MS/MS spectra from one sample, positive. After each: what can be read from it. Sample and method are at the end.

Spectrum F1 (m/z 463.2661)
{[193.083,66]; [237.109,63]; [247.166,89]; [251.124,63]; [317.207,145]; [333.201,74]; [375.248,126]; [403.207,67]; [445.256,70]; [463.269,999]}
Losses from the precursor: H2O to 445.256, C6H10O4 to 317.207. Formula candidates: C24H40NaO7+ (score 0.44, explains 88%). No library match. tR 8.4 min.

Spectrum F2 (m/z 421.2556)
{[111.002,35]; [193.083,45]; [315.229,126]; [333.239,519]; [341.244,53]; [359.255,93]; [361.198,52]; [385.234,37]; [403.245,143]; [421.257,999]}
Likely formula C22H38O6 ([M+Na]+, ion C22H38NaO6+). Confidence 0.87. tR 8.4 min.
Fragment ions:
  421.257: C22H38NaO6+ (precursor)
  403.245: C22H36NaO5+ (loss of H2O)
  361.198: C19H30NaO5+ (loss of C3H8O)
  359.255: C21H36NaO3+ (loss of CH2O3)
  341.244: C21H34NaO2+ (loss of CH4O4)
  193.083: C9H14NaO3+

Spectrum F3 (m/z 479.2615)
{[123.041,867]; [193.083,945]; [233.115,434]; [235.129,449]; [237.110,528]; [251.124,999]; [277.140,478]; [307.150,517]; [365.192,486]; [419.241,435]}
Tentative composition C26H39O8+. This scan alone may not settle the call. Much of the strong signal is not assigned to this ion. tR 8.5 min.

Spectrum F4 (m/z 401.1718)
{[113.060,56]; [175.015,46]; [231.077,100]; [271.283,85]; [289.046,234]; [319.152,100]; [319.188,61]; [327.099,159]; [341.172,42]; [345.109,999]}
Losses from the precursor: C4H8 to 345.109. Low-mass fragments fit 113.060 C6H9O2+. Formula candidates: C19H30O7P+ (score 0.34, explains 74%). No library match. tR 8.5 min.

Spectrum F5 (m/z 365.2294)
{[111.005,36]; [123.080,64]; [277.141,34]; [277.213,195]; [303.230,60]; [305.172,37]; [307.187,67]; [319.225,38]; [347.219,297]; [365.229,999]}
Likely formula C19H34O5 ([M+Na]+, ion C19H34NaO5+). Confidence 0.80. tR 8.6 min.
Fragment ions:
  365.229: C19H34NaO5+ (precursor)
  347.219: C19H32NaO4+ (loss of H2O)
  319.225: C18H32NaO3+ (loss of CH2O2)
  305.172: C16H26NaO4+ (loss of C3H8O)
  303.230: C18H32NaO2+ (loss of CH2O3)
  277.213: C16H30NaO2+ (loss of C3H4O3)
  277.141: C14H22NaO4+ (loss of C5H12O)
  111.005: C3H4NaO3+

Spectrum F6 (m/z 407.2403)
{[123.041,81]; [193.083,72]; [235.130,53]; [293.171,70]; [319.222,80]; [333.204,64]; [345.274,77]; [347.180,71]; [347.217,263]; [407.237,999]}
Tentative composition C21H36NaO6+. This scan alone may not settle the call. Confidence 0.59. tR 8.6 min.
Fragment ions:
  407.237: C21H36NaO6+ (precursor)
  347.217: C19H32NaO4+ (loss of C2H4O2)
  347.180: C18H28NaO5+ (loss of C3H8O)
  319.222: C18H32NaO3+ (loss of C3H4O3)
  293.171: C15H26NaO4+ (loss of C6H10O2)
  235.130: C12H20NaO3+ (loss of C9H16O3)
  193.083: C9H14NaO3+
  123.041: C5H8NaO2+

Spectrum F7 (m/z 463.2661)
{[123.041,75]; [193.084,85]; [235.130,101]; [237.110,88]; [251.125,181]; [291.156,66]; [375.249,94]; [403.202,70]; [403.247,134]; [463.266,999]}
Formula candidates: C24H40NaO7+ (score 0.54, explains 91%); C25H36N4NaO3+ (score 0.09, explains 87%). If right, neutral C24H40O7, [M+Na]+. Under C24H40NaO7+: fragments: 403.247 C24H35O5+, 251.125 C12H20NaO4+, 235.130 C12H20NaO3+, 123.041 C5H8NaO2+. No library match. tR 8.7 min.

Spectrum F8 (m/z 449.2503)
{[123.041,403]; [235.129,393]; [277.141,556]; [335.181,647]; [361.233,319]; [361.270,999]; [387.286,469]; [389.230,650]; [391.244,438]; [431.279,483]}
Tentative composition C23H38NaO7+. This scan alone may not settle the call. Confidence 0.82. tR 8.7 min.
Fragment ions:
  361.233: C20H34NaO4+ (loss of C3H4O3)
  235.129: C12H20NaO3+
  123.041: C5H8NaO2+

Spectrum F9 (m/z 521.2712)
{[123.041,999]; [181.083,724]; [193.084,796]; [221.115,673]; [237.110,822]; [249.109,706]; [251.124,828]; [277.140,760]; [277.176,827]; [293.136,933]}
Likely formula C26H42O9 ([M+Na]+, ion C26H42NaO9+). Confidence 0.76. tR 8.7 min.
Candidates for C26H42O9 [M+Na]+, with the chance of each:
  34% Pseudomonic acid D, CC(=CC(=O)OCCCCC=CCCC(=O)O)CC1OCC(CC2OC2C(C)C(C)O)C(O)C1O
  66% not listed
Fragment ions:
  277.176: C15H26NaO3+
  277.140: C14H22NaO4+
  251.124: C12H20NaO4+
  249.109: C12H18NaO4+
  181.083: C8H14NaO3+
  123.041: C5H8NaO2+

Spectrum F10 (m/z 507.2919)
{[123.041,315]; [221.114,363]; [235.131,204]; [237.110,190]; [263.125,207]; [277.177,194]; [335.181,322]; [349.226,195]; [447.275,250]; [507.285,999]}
Formula candidates: C26H44NaO8+ (score 0.10, explains 95%). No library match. tR 8.8 min.

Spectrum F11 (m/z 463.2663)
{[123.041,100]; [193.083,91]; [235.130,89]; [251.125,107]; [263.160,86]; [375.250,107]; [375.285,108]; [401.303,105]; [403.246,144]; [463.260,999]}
Losses from the precursor: C2H4O2 to 403.246. No confident formula. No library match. tR 8.9 min.

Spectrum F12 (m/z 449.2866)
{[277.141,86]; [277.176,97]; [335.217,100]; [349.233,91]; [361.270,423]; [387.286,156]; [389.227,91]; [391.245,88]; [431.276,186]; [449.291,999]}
Losses from the precursor: H2O to 431.276. Formula candidates: C24H42NaO6+ (score 0.69, explains 100%). If right, neutral C24H42O6, [M+Na]+. Under C24H42NaO6+: main product ions: 431.276 C24H40NaO5+, 389.227 C21H34NaO5+, 387.286 C23H40NaO3+, 335.217 C18H32NaO4+, 277.176 C15H26NaO3+, 277.141 C14H22NaO4+. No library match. tR 9.0 min.

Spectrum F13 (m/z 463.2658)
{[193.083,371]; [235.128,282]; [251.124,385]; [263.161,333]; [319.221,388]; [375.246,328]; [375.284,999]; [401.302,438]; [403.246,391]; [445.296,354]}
Losses from the precursor: C2H4O2 to 403.246. No confident formula. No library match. tR 9.0 min.

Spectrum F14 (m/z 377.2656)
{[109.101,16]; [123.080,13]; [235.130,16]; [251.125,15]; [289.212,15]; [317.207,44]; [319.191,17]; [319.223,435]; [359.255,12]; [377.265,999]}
Likely formula C21H38O4 ([M+Na]+, ion C21H38NaO4+). Confidence 0.88. tR 9.2 min.
Fragment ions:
  377.265: C21H38NaO4+ (precursor)
  317.207: C18H30NaO3+ (loss of C3H8O)

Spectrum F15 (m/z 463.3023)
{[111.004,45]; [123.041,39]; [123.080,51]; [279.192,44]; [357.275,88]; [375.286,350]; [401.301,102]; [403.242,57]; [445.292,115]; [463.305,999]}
Losses from the precursor: H2O to 445.292. Formula candidates: C25H44NaO6+ (score 0.70, explains 100%). If right, neutral C25H44O6, [M+Na]+. Under C25H44NaO6+: fragment formulas: 445.292 C25H42NaO5+, 403.242 C22H36NaO5+, 401.301 C24H42NaO3+, 123.041 C5H8NaO2+, 111.004 C3H4NaO3+. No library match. tR 9.4 min.

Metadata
Mass spectrometer: LTQ Orbitrap Elite
Run type: standard
Material: sea spray aerosol on filter
Data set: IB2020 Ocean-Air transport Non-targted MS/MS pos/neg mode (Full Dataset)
